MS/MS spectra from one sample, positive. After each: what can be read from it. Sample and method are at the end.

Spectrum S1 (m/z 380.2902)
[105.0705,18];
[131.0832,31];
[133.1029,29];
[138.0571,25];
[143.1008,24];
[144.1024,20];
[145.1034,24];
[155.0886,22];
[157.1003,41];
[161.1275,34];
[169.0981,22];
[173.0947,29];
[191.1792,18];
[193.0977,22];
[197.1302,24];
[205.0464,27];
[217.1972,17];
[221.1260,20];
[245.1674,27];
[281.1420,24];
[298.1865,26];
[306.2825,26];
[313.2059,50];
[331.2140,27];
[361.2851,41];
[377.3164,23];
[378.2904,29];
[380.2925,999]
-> Ion formula probably C24H39NNaO+. Another ion of the same compound would help confirm this. Observed at 10.1 min.

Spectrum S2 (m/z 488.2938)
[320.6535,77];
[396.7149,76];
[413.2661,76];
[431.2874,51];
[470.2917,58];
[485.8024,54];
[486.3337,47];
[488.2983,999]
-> Ion formula probably C26H43NNaO6+. This scan alone may not settle the call. Observed at 3.8 min.

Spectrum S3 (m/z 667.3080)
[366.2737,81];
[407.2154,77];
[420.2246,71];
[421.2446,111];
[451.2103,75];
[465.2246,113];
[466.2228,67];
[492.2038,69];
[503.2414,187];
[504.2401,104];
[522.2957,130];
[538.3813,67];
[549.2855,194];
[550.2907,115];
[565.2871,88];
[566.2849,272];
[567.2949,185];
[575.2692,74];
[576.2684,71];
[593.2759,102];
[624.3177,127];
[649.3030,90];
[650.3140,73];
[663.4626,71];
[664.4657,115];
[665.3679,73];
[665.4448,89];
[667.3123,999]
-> C38H43N4O7+; most likely C38H42N4O7 as [M+H]+. No structure assigned. This scan alone may not settle the call. Confidence 0.87. Observed at 11.2 min.
Ranked candidates for C38H42N4O7 [M+H]+: C=Cc1c(C)c2cc3nc(c4c5nc(cc6[nH]c(cc1[nH]2)c(C)c6CC)C(C)=C5C(=O)OC4(O)C(=O)OCC)C(CCC(=O)OCC)C3C 0.36 | COC(=O)CCC1=C(C)C2=NC1=CC1=NC(=Cc3[nH]c(c(=C(C)O)c3C)=CC3=NC(=C2)C(CCC(=O)OC)=C3C)C(C)=C1CCC(=O)OC 0.05 | CCOC(=O)CC(O)=c1c(C)c2[nH]c1=CC1=NC(=CC3=NC(=CC4=NC(=C2)C(C)=C4CCC(=O)OC)C(CCC(=O)OC)=C3C)C(C)=C1C 0.03 | something else 0.56

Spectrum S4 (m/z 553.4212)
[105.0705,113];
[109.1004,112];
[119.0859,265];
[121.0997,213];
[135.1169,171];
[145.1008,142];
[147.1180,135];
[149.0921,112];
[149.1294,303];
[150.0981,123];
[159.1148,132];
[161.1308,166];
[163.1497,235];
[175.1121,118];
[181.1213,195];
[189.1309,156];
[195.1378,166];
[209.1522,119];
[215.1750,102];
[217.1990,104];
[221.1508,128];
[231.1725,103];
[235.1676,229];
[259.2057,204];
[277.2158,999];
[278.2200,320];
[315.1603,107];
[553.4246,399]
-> Ion formula probably C36H57O4+. Confidence 0.76. Observed at 8.4 min.

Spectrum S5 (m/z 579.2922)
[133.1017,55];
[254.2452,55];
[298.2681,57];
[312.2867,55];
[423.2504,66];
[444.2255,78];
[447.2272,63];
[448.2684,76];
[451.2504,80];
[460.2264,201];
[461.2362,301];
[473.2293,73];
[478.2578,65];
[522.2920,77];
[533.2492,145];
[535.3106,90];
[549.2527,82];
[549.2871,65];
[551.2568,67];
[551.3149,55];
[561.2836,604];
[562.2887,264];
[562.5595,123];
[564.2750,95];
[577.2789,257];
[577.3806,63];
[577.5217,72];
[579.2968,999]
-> Losses from the precursor: H2O to 561.2836, C2H4 to 551.2568, C2H6O to 533.2492. Ion formula probably C35H39N4O4+. This scan alone may not settle the call. Confidence 0.53. Observed at 10.9 min.

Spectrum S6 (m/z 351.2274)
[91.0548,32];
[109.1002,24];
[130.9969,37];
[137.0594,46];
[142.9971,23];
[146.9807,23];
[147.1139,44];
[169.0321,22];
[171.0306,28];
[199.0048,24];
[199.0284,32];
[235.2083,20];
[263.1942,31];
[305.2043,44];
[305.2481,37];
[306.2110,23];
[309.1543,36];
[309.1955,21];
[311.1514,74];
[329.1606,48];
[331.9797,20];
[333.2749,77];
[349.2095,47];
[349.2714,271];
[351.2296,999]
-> Ion formula probably C22H32NaO2+. Another ion of the same compound would help confirm this. Observed at 9.3 min.

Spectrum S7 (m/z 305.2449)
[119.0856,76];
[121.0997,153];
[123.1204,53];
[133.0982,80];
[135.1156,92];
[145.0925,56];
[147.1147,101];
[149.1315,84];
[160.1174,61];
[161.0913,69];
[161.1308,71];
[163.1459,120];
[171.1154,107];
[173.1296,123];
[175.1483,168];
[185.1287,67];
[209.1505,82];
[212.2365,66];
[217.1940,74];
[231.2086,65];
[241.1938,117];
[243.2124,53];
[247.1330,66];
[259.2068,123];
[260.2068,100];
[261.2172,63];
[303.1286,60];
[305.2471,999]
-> Ion formula probably C20H33O2+. Observed at 10.3 min.

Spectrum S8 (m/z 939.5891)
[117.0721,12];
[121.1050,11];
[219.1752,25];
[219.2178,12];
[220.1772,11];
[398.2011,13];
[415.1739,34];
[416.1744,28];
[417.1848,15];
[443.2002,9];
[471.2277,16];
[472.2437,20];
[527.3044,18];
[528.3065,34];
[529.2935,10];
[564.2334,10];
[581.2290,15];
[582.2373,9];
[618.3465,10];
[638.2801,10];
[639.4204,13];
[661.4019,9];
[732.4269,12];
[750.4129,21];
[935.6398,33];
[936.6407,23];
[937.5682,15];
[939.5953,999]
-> C56H84NaO10+; most likely C56H84O10 as [M+Na]+. No structure assigned. This scan alone may not settle the call. Confidence 0.75. Observed at 11.9 min.
Ranked candidates for C56H84O10 [M+Na]+: CC(C)(C)c1cc(CCC(=O)OCC(CO)(COC(=O)CCc2cc(C(C)(C)C)c(O)c(C(C)(C)C)c2)COC(=O)CCc2cc(C(C)(C)C)c(O)c(C(C)(C)C)c2)cc(C(C)(C)C)c1O 0.31 | COCC(COC(=O)CCc1cc(C(C)C)c(O)c(C(C)(C)C)c1)(COC(=O)CCc1cc(C(C)(C)C)c(O)c(C(C)(C)C)c1)COC(=O)CCc1cc(C(C)(C)C)c(O)c(C(C)(C)C)c1 0.05 | something else 0.64

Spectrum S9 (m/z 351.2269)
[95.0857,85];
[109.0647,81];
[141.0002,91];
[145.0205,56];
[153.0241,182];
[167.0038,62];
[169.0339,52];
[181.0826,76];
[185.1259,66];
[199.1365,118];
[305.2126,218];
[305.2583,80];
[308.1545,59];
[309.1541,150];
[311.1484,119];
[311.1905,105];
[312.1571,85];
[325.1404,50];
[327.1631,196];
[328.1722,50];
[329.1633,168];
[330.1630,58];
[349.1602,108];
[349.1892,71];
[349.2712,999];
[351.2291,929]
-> Ion formula probably C22H32NaO2+. Another ion of the same compound would help confirm this. Much of the strong signal is not assigned to this ion. Observed at 9.3 min.

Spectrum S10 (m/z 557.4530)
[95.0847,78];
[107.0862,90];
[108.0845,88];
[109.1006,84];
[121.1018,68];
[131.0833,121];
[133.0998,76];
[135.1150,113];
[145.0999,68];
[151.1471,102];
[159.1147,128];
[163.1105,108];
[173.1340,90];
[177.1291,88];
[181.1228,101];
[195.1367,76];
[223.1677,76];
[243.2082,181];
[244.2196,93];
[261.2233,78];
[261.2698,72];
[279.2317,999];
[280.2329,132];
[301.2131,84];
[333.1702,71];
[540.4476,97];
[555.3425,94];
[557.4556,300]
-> Composition C36H61O4+; not identified further. This scan alone may not settle the call. Confidence 0.93. Observed at 9.0 min.

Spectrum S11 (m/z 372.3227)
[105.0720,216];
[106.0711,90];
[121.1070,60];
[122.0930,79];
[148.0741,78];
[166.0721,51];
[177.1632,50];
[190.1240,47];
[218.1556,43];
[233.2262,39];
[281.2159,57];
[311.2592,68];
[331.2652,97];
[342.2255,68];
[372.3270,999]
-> Ion formula probably C25H42NO+. This scan alone may not settle the call. Observed at 10.7 min.

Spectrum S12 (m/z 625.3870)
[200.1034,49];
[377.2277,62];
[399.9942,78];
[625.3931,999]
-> C32H58NaO10+; most likely C32H58O10 as [M+Na]+. No structure assigned. Another ion of the same compound would help confirm this. Confidence 0.80. Observed at 6.8 min.

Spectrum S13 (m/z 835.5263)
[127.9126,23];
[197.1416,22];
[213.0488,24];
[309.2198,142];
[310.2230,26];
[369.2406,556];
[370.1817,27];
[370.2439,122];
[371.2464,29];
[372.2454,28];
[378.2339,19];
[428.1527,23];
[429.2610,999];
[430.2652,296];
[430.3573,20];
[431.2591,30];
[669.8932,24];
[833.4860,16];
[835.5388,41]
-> Ion formula probably C48H76NaO10+. Confidence 0.81. Observed at 8.0 min.

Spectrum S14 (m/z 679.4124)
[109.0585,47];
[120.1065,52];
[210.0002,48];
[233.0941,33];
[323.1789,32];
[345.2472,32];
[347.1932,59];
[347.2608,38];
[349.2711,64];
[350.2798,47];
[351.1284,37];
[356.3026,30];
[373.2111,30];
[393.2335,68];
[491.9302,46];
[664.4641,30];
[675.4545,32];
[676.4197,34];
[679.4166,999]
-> Ion formula probably C39H60NaO8+. Another ion of the same compound would help confirm this. Observed at 9.6 min.

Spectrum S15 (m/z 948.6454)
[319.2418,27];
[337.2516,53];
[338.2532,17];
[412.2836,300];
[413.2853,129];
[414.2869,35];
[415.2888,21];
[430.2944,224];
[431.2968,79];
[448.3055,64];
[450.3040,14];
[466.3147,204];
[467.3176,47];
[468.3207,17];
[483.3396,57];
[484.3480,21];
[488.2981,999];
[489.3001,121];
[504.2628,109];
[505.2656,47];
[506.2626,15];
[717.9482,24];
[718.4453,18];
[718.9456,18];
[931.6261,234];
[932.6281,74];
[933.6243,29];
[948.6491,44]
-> Losses from the precursor: NH3 to 931.6261. [2M+NH4]+ of C26H43NO6; probably glycocholic acid, CC(CCC(=O)NCC(=O)O)C1CCC2C3C(O)CC4CC(O)CCC4(C)C3CC(O)C12C or a near isomer. Another ion of the same compound would help confirm this. Confidence 0.72. Observed at 4.2 min.

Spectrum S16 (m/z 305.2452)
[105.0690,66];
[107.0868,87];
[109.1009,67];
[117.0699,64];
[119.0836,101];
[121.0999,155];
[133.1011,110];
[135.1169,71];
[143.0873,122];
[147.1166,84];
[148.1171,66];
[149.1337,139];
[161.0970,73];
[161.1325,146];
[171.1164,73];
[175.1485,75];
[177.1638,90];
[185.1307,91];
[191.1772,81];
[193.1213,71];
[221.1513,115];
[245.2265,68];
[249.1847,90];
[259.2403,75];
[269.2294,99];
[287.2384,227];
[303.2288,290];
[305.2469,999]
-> Losses from the precursor: CH2O2 to 259.2403, C4H8 to 249.1847. Composition C20H33O2+; not identified further. Confidence 1.00. Observed at 9.6 min.

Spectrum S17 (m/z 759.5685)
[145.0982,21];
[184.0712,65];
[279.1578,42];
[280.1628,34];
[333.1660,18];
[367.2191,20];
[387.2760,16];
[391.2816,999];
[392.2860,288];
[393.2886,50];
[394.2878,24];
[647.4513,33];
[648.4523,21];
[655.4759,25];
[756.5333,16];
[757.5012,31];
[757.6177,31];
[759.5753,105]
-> Ion formula probably C44H80NaO8+. Confidence 0.78. Observed at 11.4 min.

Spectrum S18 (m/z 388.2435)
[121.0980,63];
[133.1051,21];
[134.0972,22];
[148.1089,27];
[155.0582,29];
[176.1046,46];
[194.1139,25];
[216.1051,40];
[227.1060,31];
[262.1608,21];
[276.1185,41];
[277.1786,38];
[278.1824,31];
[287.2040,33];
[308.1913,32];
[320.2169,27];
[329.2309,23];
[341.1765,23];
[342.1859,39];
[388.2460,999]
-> Ion formula probably C21H35NNaO4+. Another ion of the same compound would help confirm this. Confidence 0.60. Observed at 8.9 min.

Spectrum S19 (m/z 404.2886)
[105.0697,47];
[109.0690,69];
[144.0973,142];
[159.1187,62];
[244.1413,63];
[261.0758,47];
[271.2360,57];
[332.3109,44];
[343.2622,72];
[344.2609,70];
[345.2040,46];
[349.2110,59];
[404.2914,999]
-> Ion formula probably C26H39NNaO+. Another ion of the same compound would help confirm this. Observed at 9.9 min.

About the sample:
Source: Cyanobacteria
MS platform: maXis
Preparation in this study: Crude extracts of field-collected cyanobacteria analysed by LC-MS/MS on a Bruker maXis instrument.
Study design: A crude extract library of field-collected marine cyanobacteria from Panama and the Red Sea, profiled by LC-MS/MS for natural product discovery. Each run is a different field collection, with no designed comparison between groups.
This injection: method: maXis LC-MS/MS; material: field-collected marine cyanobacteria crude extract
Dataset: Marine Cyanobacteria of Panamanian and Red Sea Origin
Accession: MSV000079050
